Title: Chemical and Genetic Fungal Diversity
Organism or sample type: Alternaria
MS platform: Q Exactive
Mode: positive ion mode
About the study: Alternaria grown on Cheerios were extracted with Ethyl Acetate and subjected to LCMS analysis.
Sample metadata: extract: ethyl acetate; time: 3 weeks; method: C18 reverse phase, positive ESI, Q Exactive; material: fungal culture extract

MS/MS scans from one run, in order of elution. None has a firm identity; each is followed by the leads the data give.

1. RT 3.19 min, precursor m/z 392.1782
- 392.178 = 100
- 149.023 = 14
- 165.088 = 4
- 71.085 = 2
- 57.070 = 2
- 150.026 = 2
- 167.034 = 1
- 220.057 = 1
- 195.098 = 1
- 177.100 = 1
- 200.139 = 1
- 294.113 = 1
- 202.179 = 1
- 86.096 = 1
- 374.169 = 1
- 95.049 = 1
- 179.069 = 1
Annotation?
Ion C17H27N3NaO6+, likely [M+Na]+ of C17H27N3O6; structure open. Another ion of the same compound would help confirm this. Confidence 0.79.
Peaks: 57.070: C4H9+ | 71.085: C5H11+ | 86.096: C5H12N+ | 95.049: C6H7O+ | 149.023: C8H5O3+ | 165.088: C8H14NaO2+ | 167.034: C8H7O4+ | 177.100: C8H14N2NaO+ | 179.069: C10H11O3+ | 200.139: C9H18N3O2+ | 202.179: C11H24NO2+ | 220.057: C9H11NNaO4+ | 374.169: C17H25N3NaO5+ loss of H2O | 392.178: C17H27N3NaO6+ (precursor)

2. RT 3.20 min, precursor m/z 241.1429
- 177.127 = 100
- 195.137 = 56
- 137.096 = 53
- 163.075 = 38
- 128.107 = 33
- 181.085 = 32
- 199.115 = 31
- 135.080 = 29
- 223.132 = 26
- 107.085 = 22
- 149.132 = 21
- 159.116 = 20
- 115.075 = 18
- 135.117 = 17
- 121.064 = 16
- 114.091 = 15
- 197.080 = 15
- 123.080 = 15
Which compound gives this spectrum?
Losses from the precursor: H2O to 223.132, CH2O2 to 195.137, CH2O2 + H2O to 177.127. Low-mass fragments fit 149.132 C11H17+, 137.096 C9H13O+, 135.117 C10H15+, 135.080 C9H11O+, 123.080 C8H11O+, 121.064 C8H9O+, 115.075 C6H11O2+, 107.085 C8H11+.

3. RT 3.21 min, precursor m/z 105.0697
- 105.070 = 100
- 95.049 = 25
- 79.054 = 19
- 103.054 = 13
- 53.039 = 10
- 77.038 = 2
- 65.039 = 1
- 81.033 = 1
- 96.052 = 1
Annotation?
Composition C8H9+; not identified further.

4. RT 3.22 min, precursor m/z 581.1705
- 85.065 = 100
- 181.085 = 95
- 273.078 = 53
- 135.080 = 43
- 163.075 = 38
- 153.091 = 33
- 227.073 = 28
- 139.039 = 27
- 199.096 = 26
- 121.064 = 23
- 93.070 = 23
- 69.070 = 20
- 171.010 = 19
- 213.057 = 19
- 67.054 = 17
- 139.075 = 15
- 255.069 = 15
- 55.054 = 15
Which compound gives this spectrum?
Best ion formula, uncertain: C24H37O12S2+. Confidence 0.63.
Peaks: 55.054: C4H7+ | 67.054: C5H7+ | 69.070: C5H9+ | 85.065: C5H9O+ | 93.070: C7H9+ | 121.064: C8H9O+ | 135.080: C9H11O+ | 139.039: C7H7O3+ | 139.075: C8H11O2+ | 153.091: C9H13O2+ | 163.075: C10H11O2+ | 171.010: C7H7O3S+ | 181.085: C10H13O3+ | 199.096: C10H15O4+ | 213.057: C10H13O3S+ | 227.073: C11H15O3S+ | 255.069: C12H15O4S+ | 273.078: C12H17O5S+

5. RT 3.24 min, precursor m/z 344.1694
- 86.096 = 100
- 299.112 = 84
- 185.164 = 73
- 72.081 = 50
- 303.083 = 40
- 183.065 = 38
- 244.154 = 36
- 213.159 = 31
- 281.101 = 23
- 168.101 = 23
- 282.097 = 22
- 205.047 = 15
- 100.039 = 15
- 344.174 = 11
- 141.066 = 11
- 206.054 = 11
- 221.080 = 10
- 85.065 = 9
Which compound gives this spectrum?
Ion C16H26NO7+, likely [M+H]+ of C16H25NO7; structure open. This scan alone may not settle the call. Confidence 0.74.
Peaks: 72.081: C4H10N+ | 85.065: C5H9O+ | 86.096: C5H12N+ | 100.039: C4H6NO2+ | 168.101: C9H14NO2+ | 183.065: C9H11O4+ | 244.154: C12H22NO4+ | 281.101: C14H17O6+ loss of C2H9NO | 282.097: C13H16NO6+ loss of C3H10O | 299.112: C14H19O7+ loss of C2H7N

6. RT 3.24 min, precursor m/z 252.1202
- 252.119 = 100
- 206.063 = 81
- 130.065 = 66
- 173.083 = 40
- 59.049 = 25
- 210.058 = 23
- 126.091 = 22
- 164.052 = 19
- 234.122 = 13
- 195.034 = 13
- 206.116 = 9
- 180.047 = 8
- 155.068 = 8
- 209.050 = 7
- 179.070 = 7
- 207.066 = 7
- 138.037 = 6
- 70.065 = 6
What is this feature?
Best ion formula, uncertain: C11H19NNaO4+. This scan alone may not settle the call.

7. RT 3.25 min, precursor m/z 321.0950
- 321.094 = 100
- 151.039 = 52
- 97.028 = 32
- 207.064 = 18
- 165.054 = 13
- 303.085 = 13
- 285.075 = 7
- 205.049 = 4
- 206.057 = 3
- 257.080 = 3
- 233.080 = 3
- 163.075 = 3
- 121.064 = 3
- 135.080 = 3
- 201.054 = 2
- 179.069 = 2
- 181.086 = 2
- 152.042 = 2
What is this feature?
Tentative formulas, best first: C16H17O7+ (97% of fragment height); C15H14N4NaO3+ (88% of fragment height). If right, neutral C16H16O7, [M+H]+. If C16H17O7+: fragments: 303.085 C16H15O6+, 285.075 C16H13O5+, 257.080 C15H13O4+, 233.080 C13H13O4+, 207.064 C11H11O4+, 205.049 C11H9O4+, 201.054 C12H9O3+, 181.086 C10H13O3+, 179.069 C10H11O3+, 165.054 C9H9O3+, 163.075 C10H11O2+, 151.039 C8H7O3+, 135.080 C9H11O+, 121.064 C8H9O+, 97.028 C5H5O2+. Losses from the precursor: H2O to 303.085, 2 H2O to 285.075.

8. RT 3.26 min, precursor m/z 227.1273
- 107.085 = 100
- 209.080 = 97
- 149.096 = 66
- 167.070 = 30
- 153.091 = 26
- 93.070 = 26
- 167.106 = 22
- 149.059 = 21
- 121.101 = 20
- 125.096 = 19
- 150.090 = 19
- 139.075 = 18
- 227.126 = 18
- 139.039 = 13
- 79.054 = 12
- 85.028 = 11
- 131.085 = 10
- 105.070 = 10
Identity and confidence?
Ion C12H19O4+, likely [M+H]+ of C12H18O4; structure open. Confidence 0.77.
Peaks: 79.054: C6H7+ | 85.028: C4H5O2+ | 93.070: C7H9+ | 105.070: C8H9+ | 107.085: C8H11+ | 125.096: C8H13O+ | 131.085: C10H11+ loss of C2H8O4 | 139.039: C7H7O3+ loss of C5H12O | 139.075: C8H11O2+ loss of C4H8O2 | 149.059: C9H9O2+ loss of C3H10O2 | 149.096: C10H13O+ loss of C2H6O3 | 153.091: C9H13O2+ loss of C3H6O2 | 167.070: C9H11O3+ loss of C3H8O | 167.106: C10H15O2+ loss of C2H4O2 | 227.126: C12H19O4+ (precursor)

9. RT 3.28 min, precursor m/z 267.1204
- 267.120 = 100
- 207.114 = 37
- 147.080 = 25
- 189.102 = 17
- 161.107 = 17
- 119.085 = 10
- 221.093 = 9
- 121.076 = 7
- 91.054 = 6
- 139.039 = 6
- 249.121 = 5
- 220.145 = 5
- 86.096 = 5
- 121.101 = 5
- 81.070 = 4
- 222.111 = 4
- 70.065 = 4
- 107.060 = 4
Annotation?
Low-mass fragments fit 161.107 C10H13N2+, 121.076 C7H9N2+, 107.060 C6H7N2+, 91.054 C7H7+, 86.096 C5H12N+, 81.070 C6H9+, 70.065 C4H8N+.

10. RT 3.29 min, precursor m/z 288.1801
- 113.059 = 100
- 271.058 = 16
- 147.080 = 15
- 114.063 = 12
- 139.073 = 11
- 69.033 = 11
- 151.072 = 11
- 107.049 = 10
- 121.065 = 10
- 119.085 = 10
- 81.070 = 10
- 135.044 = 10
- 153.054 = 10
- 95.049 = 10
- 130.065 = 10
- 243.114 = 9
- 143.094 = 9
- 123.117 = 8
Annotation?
Composition C14H26NO5+; not identified further. This scan alone may not settle the call. Confidence 0.97.
Peaks: 69.033: C4H5O+ | 81.070: C6H9+ | 95.049: C6H7O+ | 107.049: C7H7O+ | 113.059: C6H9O2+ | 119.085: C9H11+ | 121.065: C8H9O+ | 123.117: C9H15+ | 130.065: C9H8N+ | 135.044: C8H7O2+ | 147.080: C10H11O+ | 153.054: C8H9O3+

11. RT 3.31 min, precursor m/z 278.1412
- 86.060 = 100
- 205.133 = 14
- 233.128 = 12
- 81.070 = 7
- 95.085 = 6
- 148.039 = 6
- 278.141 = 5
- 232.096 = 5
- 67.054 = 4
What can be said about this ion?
Tentative formulas, best first: C12H24NO4S+ (64% of fragment height). Low-mass fragments fit 95.085 C7H11+, 86.060 C4H8NO+, 81.070 C6H9+.

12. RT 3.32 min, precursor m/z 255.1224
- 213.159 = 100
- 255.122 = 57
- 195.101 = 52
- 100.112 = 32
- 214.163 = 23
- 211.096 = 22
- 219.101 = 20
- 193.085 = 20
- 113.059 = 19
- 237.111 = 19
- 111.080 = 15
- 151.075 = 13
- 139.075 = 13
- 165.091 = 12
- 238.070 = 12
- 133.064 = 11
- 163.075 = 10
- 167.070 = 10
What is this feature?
Best ion formula, uncertain: C13H19O5+. This scan alone may not settle the call. Confidence 0.77.
Peaks: 111.080: C7H11O+ | 113.059: C6H9O2+ | 133.064: C9H9O+ | 139.075: C8H11O2+ | 151.075: C9H11O2+ | 163.075: C10H11O2+ loss of C3H8O3 | 165.091: C10H13O2+ loss of C3H6O3 | 167.070: C9H11O3+ loss of C4H8O2 | 193.085: C11H13O3+ loss of C2H6O2 | 195.101: C11H15O3+ loss of C2H4O2 | 211.096: C11H15O4+ loss of C2H4O | 219.101: C13H15O3+ loss of 2 H2O | 237.111: C13H17O4+ loss of H2O | 255.122: C13H19O5+ (precursor)

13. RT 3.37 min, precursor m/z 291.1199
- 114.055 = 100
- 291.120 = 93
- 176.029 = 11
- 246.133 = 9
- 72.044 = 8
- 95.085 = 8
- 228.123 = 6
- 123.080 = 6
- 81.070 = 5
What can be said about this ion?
Best ion formula, uncertain: C14H20NaO5+. Another ion of the same compound would help confirm this. Much of the strong signal is not assigned to this ion.

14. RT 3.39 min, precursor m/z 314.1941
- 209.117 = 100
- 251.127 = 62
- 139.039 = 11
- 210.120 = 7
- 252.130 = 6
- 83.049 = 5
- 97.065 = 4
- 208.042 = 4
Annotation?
Ion C16H28NO5+, likely [M+NH4]+ of C16H24O5; structure open. Confidence 0.83.
Peaks: 83.049: C5H7O+ | 97.065: C6H9O+ | 139.039: C7H7O3+ | 209.117: C12H17O3+ | 251.127: C14H19O4+ loss of C2H9NO

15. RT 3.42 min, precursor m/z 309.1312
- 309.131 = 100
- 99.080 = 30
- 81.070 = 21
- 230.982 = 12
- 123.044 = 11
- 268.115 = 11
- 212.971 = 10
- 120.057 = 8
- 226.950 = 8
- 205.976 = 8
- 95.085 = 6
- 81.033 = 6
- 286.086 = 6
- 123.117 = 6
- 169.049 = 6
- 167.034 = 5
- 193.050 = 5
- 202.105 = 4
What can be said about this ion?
Low-mass fragments fit 123.117 C9H15+, 123.044 C7H7O2+, 99.080 C6H11O+, 95.085 C7H11+, 81.070 C6H9+, 81.033 C5H5O+.

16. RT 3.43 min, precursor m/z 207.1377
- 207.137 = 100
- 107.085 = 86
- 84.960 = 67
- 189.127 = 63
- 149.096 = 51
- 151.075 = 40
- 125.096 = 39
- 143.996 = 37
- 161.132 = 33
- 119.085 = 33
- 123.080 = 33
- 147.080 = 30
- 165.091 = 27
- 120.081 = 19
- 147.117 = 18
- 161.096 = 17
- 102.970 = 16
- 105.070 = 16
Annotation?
Losses from the precursor: H2O to 189.127, C3H6 to 165.091, CH2O2 to 161.132, C4H8 to 151.075. Low-mass fragments fit 161.132 C12H17+, 151.075 C9H11O2+, 149.096 C10H13O+, 147.117 C11H15+, 125.096 C8H13O+, 123.080 C8H11O+, 119.085 C9H11+, 107.085 C8H11+, 105.070 C8H9+.

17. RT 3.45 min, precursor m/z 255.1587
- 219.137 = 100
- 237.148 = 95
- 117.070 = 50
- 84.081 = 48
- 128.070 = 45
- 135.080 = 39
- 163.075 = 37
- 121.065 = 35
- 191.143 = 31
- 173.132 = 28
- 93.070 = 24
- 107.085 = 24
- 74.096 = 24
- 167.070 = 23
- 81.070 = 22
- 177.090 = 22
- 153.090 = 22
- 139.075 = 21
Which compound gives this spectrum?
Losses from the precursor: H2O to 237.148, 2 H2O to 219.137, CH2O2 + H2O to 191.143. Low-mass fragments fit 135.080 C9H11O+, 121.065 C8H9O+, 107.085 C8H11+, 93.070 C7H9+, 84.081 C5H10N+, 81.070 C6H9+, 74.096 C4H12N+.

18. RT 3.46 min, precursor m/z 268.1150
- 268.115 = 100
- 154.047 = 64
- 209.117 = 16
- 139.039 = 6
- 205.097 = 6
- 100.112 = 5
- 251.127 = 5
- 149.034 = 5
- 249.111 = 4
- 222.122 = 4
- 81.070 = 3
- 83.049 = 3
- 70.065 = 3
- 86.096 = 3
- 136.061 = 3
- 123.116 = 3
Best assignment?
Ion C11H19NNaO5+, likely [M+Na]+ of C11H19NO5; structure open. Another ion of the same compound would help confirm this. Confidence 0.71.
Peaks: 70.065: C4H8N+ | 81.070: C6H9+ | 83.049: C5H7O+ | 86.096: C5H12N+ | 100.112: C6H14N+ | 123.116: C9H15+ | 139.039: C7H7O3+ | 154.047: C5H9NNaO3+ | 268.115: C11H19NNaO5+ (precursor)

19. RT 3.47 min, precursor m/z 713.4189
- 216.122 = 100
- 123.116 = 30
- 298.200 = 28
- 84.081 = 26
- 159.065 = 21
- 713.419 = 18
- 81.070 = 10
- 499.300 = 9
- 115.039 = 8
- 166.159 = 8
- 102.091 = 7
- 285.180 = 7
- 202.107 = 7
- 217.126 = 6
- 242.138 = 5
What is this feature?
Best ion formula, uncertain: C36H61N2O12+. Confidence 0.67.
Peaks: 81.070: C6H9+ | 84.081: C5H10N+ | 102.091: C5H12NO+ | 115.039: C5H7O3+ | 123.116: C9H15+ | 159.065: C7H11O4+ | 166.159: C11H20N+ | 202.107: C9H16NO4+ | 216.122: C10H18NO4+ | 242.138: C12H20NO4+ | 285.180: C14H25N2O4+ | 298.200: C16H28NO4+ | 499.300: C25H43N2O8+ | 713.419: C36H61N2O12+ (precursor)

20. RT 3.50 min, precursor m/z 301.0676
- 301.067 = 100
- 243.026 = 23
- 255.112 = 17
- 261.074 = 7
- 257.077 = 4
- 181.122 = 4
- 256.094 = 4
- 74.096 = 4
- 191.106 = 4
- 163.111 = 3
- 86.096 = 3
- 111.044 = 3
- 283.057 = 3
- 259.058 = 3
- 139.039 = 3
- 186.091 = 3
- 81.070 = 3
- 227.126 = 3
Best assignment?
Losses from the precursor: H2O to 283.057, C2H2O to 259.058, CO2 to 257.077. Low-mass fragments fit 139.039 C7H7O3+, 111.044 C6H7O2+, 86.096 C5H12N+, 81.070 C6H9+, 74.096 C4H12N+.

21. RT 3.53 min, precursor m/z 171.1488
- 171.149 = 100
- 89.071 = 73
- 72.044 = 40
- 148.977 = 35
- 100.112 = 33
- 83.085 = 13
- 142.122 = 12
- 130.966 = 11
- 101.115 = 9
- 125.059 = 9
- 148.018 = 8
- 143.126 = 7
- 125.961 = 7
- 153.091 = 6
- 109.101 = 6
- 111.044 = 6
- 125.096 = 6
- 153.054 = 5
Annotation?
Ion C9H19N2O+, likely [M+H]+ of C9H18N2O; structure open. Confidence 0.84.
Peaks: 72.044: C3H6NO+ loss of C6H13N | 83.085: C6H11+ loss of C3H8N2O | 89.071: C3H9N2O+ loss of C6H10 | 100.112: C6H14N+ loss of C3H5NO | 109.101: C8H13+ loss of CH6N2O | 125.096: C8H13O+ loss of CH6N2 | 142.122: C8H16NO+ loss of CH3N | 171.149: C9H19N2O+ (precursor)

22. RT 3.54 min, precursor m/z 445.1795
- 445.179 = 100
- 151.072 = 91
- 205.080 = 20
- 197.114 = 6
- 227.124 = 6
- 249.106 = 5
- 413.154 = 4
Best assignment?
No annotation.

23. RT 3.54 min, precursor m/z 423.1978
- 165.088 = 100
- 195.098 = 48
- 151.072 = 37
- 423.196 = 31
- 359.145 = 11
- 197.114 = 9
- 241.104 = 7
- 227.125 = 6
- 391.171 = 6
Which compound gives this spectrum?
Tentative formulas, best first: C20H32NaO8+ (84% of fragment height).

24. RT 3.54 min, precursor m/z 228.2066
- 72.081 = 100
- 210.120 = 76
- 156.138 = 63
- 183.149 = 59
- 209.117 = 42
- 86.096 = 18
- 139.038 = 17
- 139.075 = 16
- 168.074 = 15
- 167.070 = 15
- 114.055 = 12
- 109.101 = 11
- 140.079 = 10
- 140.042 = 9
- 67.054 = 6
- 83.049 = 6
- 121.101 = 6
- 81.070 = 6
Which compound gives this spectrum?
Composition C12H26N3O+; not identified further. This scan alone may not settle the call. Confidence 0.94.
Peaks: 67.054: C5H7+ | 72.081: C4H10N+ | 81.070: C6H9+ | 83.049: C5H7O+ | 86.096: C5H12N+ | 109.101: C8H13+ | 156.138: C9H18NO+ loss of C3H8N2 | 183.149: C10H19N2O+ loss of C2H7N

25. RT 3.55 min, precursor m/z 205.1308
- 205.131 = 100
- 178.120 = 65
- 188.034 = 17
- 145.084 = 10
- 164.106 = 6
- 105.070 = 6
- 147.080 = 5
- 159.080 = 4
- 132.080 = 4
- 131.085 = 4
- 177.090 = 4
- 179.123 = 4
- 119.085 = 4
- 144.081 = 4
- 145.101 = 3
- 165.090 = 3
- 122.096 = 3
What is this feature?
Best ion formula, uncertain: C10H18N2NaO+. This scan alone may not settle the call. Confidence 0.81.
Peaks: 105.070: C8H9+ | 119.085: C9H11+ loss of CH7N2NaO | 122.096: C8H12N+ loss of C2H6NNaO | 131.085: C10H11+ loss of H7N2NaO | 132.080: C9H10N+ loss of CH8NNaO | 164.106: C10H14NO+ loss of H4NNa | 178.120: C9H17NNaO+ loss of HCN | 205.131: C10H18N2NaO+ (precursor)
